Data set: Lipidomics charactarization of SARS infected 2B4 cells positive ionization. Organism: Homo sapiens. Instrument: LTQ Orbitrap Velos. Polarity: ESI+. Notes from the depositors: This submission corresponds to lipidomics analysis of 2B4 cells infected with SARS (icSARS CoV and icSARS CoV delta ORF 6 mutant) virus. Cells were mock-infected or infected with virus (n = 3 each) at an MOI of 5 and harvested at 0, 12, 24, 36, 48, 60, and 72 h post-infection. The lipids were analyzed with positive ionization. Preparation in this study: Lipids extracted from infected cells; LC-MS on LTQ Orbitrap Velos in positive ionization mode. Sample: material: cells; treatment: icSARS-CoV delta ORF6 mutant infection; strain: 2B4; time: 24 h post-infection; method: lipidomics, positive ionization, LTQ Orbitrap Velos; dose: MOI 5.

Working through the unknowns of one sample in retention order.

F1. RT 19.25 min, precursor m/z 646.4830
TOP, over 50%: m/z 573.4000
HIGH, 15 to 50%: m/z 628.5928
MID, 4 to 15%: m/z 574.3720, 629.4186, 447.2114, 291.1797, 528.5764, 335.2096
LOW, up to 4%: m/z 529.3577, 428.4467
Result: Ion formula C35H68NO9+; adduct and structure open. A better scan would help confirm this.

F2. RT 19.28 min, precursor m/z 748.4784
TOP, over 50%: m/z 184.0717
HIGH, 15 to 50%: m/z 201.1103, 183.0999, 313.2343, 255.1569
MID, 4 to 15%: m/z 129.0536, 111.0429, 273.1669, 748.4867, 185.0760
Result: Small ions: 129.0536 C6H9O3+, 111.0429 C6H7O2+.

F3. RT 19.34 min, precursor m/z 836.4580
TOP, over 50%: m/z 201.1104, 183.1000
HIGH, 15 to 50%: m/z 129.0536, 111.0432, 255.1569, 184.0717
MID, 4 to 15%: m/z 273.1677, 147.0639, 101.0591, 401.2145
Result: Likely formula C40H66O17 ([M+NH4]+, ion C40H70NO17+). (p = 0.78).
Fragment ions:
  401.2145: C20H33O8+
  273.1677: C14H25O5+
  255.1569: C14H23O4+
  201.1104: C10H17O4+
  184.0717: C9H12O4+•
  183.1000: C10H15O3+
  147.0639: C6H11O4+
  129.0536: C6H9O3+
  111.0432: C6H7O2+
  101.0591: C5H9O2+
Chance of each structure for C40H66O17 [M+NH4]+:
  20% O=C(O)CCCCC(=O)OCCCCOC(=O)CCCCC(=O)OCCCCOC(=O)CCCCC(=O)OCCCCOC(=O)CCCCC(=O)OCCCCO (in silico)
  80% something else

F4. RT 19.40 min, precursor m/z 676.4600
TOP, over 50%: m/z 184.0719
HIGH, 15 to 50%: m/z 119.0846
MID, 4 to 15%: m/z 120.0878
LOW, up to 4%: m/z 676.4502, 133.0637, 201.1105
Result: Tentative formulas, best first: C39H63N3NaO5+ (score 0.08, explains 91%). Small ions: 119.0846 C9H11+.

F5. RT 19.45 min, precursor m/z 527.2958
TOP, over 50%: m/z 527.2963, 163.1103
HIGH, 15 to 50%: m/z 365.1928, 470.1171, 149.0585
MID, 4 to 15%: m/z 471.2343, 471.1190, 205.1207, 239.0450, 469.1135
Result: Likely formula C31H42O7 ([M+H]+, ion C31H43O7+). (p = 0.84).
Fragment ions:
  527.2963: precursor
  471.2343: C27H35O7+
  365.1928: C20H29O6+
  205.1207: C13H17O2+
  163.1103: C11H15O+
  149.0585: C9H9O2+
Chance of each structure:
  17% CC(C)(C)c1cc(CCC(=O)OCC2(COC(=O)CCc3ccc(O)c(C(C)(C)C)c3)COC2)ccc1O as [M+H]+ (in silico)
  10% CC(C)(C)c1cc(CCC(=O)OCC(CO)(CO)COC(=O)CCc2ccc(O)c(C(C)(C)C)c2)ccc1O as [M+H-H2O]+
  73% something else

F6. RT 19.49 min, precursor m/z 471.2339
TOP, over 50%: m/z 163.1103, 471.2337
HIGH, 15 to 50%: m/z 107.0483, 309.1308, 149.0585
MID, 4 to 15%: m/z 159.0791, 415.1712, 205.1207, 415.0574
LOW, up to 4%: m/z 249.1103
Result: Likely formula C27H34O7 ([M+H]+, ion C27H35O7+). (p = 0.76).
Fragment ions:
  471.2337: precursor
  415.1712: C23H27O7+
  309.1308: C16H21O6+
  205.1207: C13H17O2+
  163.1103: C11H15O+
  159.0791: C11H11O+
  149.0585: C9H9O2+
  107.0483: C7H7O+
Chance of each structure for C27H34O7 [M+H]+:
  17% CC(C)(C)c1cc(CCC(=O)OCC2(COC(=O)CCc3ccc(O)cc3)COC2)ccc1O (in silico)
  83% something else

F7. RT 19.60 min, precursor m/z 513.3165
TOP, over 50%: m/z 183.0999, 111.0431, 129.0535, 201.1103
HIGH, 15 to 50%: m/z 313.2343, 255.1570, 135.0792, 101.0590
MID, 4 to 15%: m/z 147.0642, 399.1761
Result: Tentative formulas, best first: C31H45O6+ (score 0.88, explains 76%). Assuming C31H45O6+: fragment formulas: 399.1761 C23H27O6+, 313.2343 C18H33O4+, 255.1570 C14H23O4+, 201.1103 C10H17O4+, 183.0999 C10H15O3+, 147.0642 C6H11O4+, 135.0792 C9H11O+, 129.0535 C6H9O3+, 111.0431 C6H7O2+, 101.0590 C5H9O2+.

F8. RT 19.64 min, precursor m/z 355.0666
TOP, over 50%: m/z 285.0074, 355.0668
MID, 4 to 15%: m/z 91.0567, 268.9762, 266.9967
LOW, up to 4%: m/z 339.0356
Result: Likely siloxane background ion. (p = 0.95)

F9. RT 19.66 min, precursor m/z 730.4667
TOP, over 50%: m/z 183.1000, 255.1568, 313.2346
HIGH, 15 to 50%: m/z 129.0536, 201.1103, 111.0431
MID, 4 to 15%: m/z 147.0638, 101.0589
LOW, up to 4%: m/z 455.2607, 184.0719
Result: Tentative composition C38H68NO12+. (p = 0.66).
Fragment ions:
  313.2346: C18H33O4+
  255.1568: C14H23O4+
  201.1103: C10H17O4+
  183.1000: C10H15O3+
  147.0638: C6H11O4+
  129.0536: C6H9O3+
  111.0431: C6H7O2+
  101.0589: C5H9O2+

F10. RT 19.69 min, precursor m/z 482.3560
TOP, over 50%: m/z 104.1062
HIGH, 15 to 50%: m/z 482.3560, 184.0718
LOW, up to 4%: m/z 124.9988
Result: Probably LPC O-16:0, C24H52NO6P, as [M+H]+. (p = 0.84).
Fragment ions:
  482.3560: precursor
  184.0718: C5H15NO4P+
  104.1062: C5H14NO+

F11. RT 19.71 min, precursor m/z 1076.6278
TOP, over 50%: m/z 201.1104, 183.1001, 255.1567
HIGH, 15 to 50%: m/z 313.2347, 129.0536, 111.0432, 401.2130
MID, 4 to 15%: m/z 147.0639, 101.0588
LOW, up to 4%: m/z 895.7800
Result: Small ions: 147.0639 C6H11O4+, 129.0536 C6H9O3+, 111.0432 C6H7O2+, 101.0588 C5H9O2+.

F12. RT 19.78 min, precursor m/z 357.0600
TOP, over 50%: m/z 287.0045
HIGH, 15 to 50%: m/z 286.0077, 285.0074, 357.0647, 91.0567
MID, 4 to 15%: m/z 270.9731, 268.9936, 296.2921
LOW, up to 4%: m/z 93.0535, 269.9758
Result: Likely inorganic or metal-containing ion. A better scan would help confirm this. (p = 0.63)

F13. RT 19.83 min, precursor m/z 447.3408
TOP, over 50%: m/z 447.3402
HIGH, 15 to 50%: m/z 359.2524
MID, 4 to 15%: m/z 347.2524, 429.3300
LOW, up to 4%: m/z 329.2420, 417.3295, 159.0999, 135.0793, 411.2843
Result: Tentative composition C26H48NaO4+. A better scan would help confirm this. (p = 0.80).
Fragment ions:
  447.3402: precursor
  429.3300: C26H46NaO3+
  417.3295: C25H46NaO3+
  359.2524: C21H36NaO3+
  347.2524: C20H36NaO3+
  329.2420: C20H34NaO2+
  159.0999: C8H15O3+
Chance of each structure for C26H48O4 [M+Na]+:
  10% DINCH, CC(C)CCCCCCOC(=O)C1CCCCC1C(=O)OCCCCCCC(C)C
  90% something else

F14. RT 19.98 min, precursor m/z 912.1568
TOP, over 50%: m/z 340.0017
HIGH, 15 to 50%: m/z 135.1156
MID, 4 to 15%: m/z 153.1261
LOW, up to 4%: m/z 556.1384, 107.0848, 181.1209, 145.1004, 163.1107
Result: [M+H]+ of C27H44N7O20P3S; a weak lead is 3-Hydroxy-3-methylglutaryl-CoA, CC(O)(CC(=O)O)CC(=O)SCCNC(=O)CCNC(=O)C(O)C(C)(C)COP(=O)(O)OP(=O)(O)OCC1OC(n2cnc3c(N)ncnc32)C(O)C1OP(=O)(O)O or something close to it. (p = 0.54).
Fragment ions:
  135.1156: C10H15+
Chance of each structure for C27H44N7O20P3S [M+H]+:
  38% 3-Hydroxy-3-methylglutaryl-CoA, CC(O)(CC(=O)O)CC(=O)SCCNC(=O)CCNC(=O)C(O)C(C)(C)COP(=O)(O)OP(=O)(O)OCC1OC(n2cnc3c(N)ncnc32)C(O)C1OP(=O)(O)O
  62% something else

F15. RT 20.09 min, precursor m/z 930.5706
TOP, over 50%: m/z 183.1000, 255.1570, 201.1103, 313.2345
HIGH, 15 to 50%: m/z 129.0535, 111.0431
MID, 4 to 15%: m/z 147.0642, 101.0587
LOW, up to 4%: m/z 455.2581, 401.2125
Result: Small ions: 147.0642 C6H11O4+, 129.0535 C6H9O3+, 111.0431 C6H7O2+, 101.0587 C5H9O2+.

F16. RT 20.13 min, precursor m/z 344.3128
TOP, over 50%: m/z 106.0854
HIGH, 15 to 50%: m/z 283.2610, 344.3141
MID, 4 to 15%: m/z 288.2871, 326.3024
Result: [M+H]+ of C20H41NO3; probably N,N-bis(2-hydroxyethyl)hexadecanamide, CCCCCCCCCCCCCCCC(=O)N(CCO)CCO or a near isomer. Likely class: Fatty Acyls. (p = 0.76).
Fragment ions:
  344.3141: precursor
  326.3024: C20H40NO2+
  288.2871: C17H38NO2+
  283.2610: C18H35O2+
  106.0854: C4H12NO2+
Chance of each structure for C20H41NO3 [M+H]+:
  76% N,N-bis(2-hydroxyethyl)hexadecanamide, CCCCCCCCCCCCCCCC(=O)N(CCO)CCO
  24% something else

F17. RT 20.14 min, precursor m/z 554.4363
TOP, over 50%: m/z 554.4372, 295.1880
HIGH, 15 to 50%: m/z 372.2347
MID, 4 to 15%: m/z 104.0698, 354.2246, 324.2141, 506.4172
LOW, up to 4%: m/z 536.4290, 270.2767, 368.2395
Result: Tentative composition C32H60NO6+. A better scan would help confirm this. (p = 0.83).
Fragment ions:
  554.4372: precursor
  506.4172: C31H56NO4+
  372.2347: C19H34NO6+
  354.2246: C19H32NO5+
  324.2141: C18H30NO4+
  295.1880: C17H27O4+
  104.0698: C4H10NO2+

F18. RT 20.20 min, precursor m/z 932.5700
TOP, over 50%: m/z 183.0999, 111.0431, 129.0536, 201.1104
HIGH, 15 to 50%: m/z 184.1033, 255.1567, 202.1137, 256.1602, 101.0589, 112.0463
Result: Small ions: 129.0536 C6H9O3+, 111.0431 C6H7O2+, 101.0589 C5H9O2+.

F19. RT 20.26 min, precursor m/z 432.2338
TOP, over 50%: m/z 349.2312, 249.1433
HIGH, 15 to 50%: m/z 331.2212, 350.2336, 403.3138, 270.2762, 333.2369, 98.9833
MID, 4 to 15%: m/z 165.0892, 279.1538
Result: Unknown.

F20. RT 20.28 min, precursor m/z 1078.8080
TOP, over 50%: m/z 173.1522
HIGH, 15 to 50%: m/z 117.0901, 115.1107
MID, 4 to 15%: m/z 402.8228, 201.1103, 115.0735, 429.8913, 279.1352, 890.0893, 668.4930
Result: Small ions: 173.1522 C10H21O2+, 117.0901 C6H13O2+, 115.1107 C7H15O+.

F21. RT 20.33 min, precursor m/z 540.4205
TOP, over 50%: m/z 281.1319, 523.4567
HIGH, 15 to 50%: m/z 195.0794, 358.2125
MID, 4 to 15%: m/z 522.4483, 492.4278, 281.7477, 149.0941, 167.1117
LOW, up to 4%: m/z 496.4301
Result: Tentative composition C31H58NO6+.

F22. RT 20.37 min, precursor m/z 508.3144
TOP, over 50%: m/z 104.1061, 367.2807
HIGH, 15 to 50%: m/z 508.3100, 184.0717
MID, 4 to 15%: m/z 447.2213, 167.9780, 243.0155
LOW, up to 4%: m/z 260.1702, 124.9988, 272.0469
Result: Tentative composition C28H47NO5P+. This ion alone may not settle the call. (p = 0.70).
Fragment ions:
  508.3100: precursor
  184.0717: C5H15NO4P+

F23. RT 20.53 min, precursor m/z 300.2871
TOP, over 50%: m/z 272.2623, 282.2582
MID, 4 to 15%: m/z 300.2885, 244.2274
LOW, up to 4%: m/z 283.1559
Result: Tentative composition C18H38NO2+. Much of the strong signal is not assigned to this ion.

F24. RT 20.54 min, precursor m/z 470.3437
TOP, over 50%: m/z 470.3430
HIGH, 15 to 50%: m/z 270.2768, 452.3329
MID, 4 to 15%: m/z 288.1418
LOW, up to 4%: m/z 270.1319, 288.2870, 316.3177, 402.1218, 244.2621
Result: Tentative composition C26H48NO6+. A better scan would help confirm this. (p = 0.69).
Fragment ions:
  470.3430: precursor
  452.3329: C26H46NO5+
  288.2870: C17H38NO2+
  288.1418: C13H22NO6+
  270.2768: C17H36NO+
  270.1319: C13H20NO5+

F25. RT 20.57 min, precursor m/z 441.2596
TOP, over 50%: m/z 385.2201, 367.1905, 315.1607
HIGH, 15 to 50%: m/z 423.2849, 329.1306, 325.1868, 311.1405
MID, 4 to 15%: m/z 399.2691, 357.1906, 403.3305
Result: Ion formula C27H37O5+; adduct and structure open. A better scan would help confirm this. Much of the strong signal is not assigned to this ion.

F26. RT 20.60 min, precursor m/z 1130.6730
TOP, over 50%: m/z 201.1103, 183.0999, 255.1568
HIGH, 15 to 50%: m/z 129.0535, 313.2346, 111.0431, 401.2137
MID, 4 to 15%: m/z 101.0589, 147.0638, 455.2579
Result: Small ions: 147.0638 C6H11O4+, 129.0535 C6H9O3+, 111.0431 C6H7O2+, 101.0589 C5H9O2+.

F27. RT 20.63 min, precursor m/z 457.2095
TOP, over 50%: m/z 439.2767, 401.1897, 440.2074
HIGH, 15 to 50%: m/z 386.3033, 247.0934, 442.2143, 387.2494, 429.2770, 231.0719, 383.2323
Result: Ion formula C29H25N6+; adduct and structure open. A better scan would help confirm this.

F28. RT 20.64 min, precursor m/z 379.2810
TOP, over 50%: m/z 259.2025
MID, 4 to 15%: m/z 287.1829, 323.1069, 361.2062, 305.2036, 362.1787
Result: Tentative composition C23H39O4+. Much of the strong signal is not assigned to this ion.

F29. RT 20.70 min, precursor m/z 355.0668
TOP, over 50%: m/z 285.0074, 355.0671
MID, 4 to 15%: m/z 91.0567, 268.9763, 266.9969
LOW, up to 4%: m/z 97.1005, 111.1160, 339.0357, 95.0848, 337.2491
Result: Likely siloxane background ion. (p = 0.95)

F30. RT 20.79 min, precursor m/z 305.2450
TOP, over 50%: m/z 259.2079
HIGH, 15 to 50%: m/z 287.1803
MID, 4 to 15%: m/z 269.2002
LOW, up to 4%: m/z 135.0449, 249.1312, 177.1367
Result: Ion formula C20H33O2+; adduct and structure open. A better scan would help confirm this.

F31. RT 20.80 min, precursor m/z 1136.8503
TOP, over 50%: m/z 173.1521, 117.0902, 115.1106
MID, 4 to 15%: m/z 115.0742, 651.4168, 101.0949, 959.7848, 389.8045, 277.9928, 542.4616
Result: Small ions: 173.1521 C10H21O2+, 117.0902 C6H13O2+, 115.1106 C7H15O+, 115.0742 C6H11O2+, 101.0949 C6H13O+.

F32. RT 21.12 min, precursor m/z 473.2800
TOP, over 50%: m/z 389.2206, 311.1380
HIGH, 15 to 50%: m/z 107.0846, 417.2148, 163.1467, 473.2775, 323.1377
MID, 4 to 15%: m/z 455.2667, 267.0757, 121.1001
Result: Small ions: 163.1467 C12H19+, 121.1001 C9H13+, 107.0846 C8H11+.

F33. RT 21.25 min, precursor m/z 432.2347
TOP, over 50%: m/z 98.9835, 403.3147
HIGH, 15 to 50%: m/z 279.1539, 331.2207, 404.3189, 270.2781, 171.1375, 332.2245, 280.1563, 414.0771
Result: Unknown.

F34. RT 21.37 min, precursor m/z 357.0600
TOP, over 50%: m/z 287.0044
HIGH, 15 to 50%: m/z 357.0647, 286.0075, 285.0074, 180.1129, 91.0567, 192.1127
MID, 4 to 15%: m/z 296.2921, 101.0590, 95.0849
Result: Small ions: 101.0590 C5H9O2+, 95.0849 C7H11+.
